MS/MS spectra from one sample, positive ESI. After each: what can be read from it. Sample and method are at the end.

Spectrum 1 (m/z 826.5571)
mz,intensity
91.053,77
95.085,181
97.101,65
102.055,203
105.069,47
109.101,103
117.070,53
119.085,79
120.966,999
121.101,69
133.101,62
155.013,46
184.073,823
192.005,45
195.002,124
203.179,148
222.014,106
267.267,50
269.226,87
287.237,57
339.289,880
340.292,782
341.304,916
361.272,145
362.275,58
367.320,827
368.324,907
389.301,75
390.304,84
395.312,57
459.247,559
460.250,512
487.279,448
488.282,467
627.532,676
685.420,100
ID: The ion is C45H81NO10P+. A better scan would help confirm this. tR 51.7 min.
Peak assignments: 91.053 C7H7+ | 95.085 C7H11+ | 97.101 C7H13+ | 102.055 C4H8NO2+ | 105.069 C8H9+ | 109.101 C8H13+ | 117.070 C9H9+ | 119.085 C9H11+ | 121.101 C9H13+ | 133.101 C10H13+ | 184.073 C5H15NO4P+ | 192.005 C5H7NO5P+ | 203.179 C15H23+ | 267.267 C18H35O+ | 269.226 C20H29+ | 287.237 C20H31O+ | 339.289 C21H39O3+ | 341.304 C21H41O3+ | 361.272 C23H37O3+ | 367.320 C23H43O3+ | 487.279 C25H44O7P+ | 627.532 C41H71O4+

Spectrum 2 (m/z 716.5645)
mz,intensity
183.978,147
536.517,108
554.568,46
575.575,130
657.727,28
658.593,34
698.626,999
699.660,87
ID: Tentative composition C40H78NO9+. This ion alone may not settle the call. Some main peaks are unassigned, so the spectrum may be mixed. tR 51.0 min.

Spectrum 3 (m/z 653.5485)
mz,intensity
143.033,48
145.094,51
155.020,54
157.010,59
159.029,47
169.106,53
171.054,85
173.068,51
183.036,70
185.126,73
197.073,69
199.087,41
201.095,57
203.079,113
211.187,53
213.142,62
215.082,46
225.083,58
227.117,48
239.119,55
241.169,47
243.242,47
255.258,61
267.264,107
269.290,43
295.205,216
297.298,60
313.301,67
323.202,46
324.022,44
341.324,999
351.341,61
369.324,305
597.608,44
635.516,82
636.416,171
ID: The ion is C43H73O4+. A better scan would help confirm this. Some main peaks are unassigned, so the spectrum may be mixed. tR 51.8 min.

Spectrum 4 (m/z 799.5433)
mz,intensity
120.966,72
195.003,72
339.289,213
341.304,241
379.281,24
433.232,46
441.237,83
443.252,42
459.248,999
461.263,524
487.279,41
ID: Tentative composition C42H81NaO10P+. tR 51.7 min.
Peak assignments: 195.003 C3H9NaO6P+ | 339.289 C21H39O3+ | 341.304 C21H41O3+ | 433.232 C19H39NaO7P+ | 441.237 C21H39NaO6P+ | 443.252 C21H41NaO6P+

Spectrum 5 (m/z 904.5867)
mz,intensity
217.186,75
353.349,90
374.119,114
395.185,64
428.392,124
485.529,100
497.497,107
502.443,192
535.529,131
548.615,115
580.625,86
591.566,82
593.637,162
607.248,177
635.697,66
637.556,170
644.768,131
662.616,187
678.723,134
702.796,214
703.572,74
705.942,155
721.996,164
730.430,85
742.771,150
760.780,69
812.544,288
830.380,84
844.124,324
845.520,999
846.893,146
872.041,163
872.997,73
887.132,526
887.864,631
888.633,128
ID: Tentative composition C47H87NO13P+. tR 51.0 min.

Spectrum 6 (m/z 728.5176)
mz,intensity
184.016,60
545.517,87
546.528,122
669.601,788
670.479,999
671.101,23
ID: The ion is C38H76NNaO8P+. A better scan would help confirm this. tR 51.7 min.

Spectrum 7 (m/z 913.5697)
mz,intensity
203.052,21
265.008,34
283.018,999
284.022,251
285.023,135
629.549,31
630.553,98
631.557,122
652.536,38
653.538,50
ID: Likely formula C47H87O13P ([M+Na]+, ion C47H87NaO13P+). A better scan would help confirm this. tR 51.8 min.
Peak assignments: 283.018 C6H13NaO9P+ | 285.023 C11H9O9+

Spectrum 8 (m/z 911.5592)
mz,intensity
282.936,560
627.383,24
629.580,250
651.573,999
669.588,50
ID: The ion is C47H85NaO13P+. A better scan would help confirm this. tR 51.4 min.

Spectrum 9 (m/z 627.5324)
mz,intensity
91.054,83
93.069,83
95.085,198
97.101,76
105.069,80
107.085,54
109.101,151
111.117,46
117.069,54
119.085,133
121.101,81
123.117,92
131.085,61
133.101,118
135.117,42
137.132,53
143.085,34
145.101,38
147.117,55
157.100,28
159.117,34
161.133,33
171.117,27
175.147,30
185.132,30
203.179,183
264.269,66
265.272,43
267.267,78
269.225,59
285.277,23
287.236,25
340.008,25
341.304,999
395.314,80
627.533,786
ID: Tentative composition C41H71O4+. tR 50.8 min.
Peak assignments: 91.054 C7H7+ | 93.069 C7H9+ | 95.085 C7H11+ | 97.101 C7H13+ | 105.069 C8H9+ | 107.085 C8H11+ | 109.101 C8H13+ | 111.117 C8H15+ | 117.069 C9H9+ | 119.085 C9H11+ | 121.101 C9H13+ | 123.117 C9H15+ | 131.085 C10H11+ | 133.101 C10H13+ | 135.117 C10H15+ | 137.132 C10H17+ | 147.117 C11H15+ | 203.179 C15H23+ | 267.267 C18H35O+ | 269.225 C20H29+ | 341.304 C21H41O3+ | 395.314 C24H43O4+ | 627.533 precursor

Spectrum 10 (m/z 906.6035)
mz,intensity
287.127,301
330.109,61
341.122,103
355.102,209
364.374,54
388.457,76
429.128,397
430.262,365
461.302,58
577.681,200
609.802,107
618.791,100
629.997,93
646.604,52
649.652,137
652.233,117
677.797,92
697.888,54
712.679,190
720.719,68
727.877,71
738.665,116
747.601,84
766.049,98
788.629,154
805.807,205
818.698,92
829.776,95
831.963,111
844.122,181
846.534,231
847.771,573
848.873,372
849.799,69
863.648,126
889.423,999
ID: Tentative composition C47H89NO13P+. A better scan would help confirm this. Some main peaks are unassigned, so the spectrum may be mixed. tR 51.3 min.

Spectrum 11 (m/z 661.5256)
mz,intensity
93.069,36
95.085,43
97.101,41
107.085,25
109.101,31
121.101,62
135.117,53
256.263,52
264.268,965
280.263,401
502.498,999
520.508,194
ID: Probably PE-Cer 34:1;O2, C36H73N2O6P, as [M+H]+. tR 51.6 min.
Peak assignments: 95.085 C7H11+ | 97.101 C7H13+ | 121.101 C9H13+ | 135.117 C10H15+ | 256.263 C16H34NO+ | 264.268 C18H34N+ | 280.263 C18H34NO+ | 502.498 C34H64NO+ | 520.508 C34H66NO2+

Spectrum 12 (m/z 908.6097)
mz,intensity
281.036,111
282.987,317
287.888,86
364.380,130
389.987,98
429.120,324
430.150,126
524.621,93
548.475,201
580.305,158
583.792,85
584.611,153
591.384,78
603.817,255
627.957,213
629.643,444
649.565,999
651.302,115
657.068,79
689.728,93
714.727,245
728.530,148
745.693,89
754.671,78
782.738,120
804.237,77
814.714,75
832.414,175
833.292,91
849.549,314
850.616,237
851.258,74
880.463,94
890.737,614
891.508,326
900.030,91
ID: Tentative composition C47H89NO13P+. What was isolated is the M+2 isotope of that ion. tR 51.4 min.

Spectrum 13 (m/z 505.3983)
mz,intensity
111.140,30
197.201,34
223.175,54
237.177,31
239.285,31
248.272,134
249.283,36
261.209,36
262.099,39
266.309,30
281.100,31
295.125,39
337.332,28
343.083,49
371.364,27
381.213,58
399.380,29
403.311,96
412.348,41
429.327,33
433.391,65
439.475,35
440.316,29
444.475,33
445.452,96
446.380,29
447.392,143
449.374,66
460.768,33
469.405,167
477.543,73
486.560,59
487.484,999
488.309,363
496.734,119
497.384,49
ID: The ion is C30H53N2O4+. A better scan would help confirm this. tR 51.3 min.

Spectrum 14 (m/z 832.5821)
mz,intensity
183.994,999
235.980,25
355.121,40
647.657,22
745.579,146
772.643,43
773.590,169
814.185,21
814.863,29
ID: Probably PC 40:7, C48H82NO8P, as [M+H]+. tR 51.9 min.
Peak assignments: 745.579 C45H80NO5P+•

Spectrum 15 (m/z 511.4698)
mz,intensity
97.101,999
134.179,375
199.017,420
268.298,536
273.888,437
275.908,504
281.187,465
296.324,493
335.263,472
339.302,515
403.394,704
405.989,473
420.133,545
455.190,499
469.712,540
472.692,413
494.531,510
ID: Tentative composition C32H63O4+. tR 51.2 min.

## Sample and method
Organism or sample type: Homo sapiens
MS platform: LTQ Orbitrap Velos
Study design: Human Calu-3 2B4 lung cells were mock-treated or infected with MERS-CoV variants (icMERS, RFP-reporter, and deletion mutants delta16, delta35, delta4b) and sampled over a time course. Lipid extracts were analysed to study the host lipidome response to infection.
Time: 24 hours
Material: Calu-3 2B4 cells
Treatment: MERS-CoV expressing RFP infection
Method: lipidomics, positive mode
Title: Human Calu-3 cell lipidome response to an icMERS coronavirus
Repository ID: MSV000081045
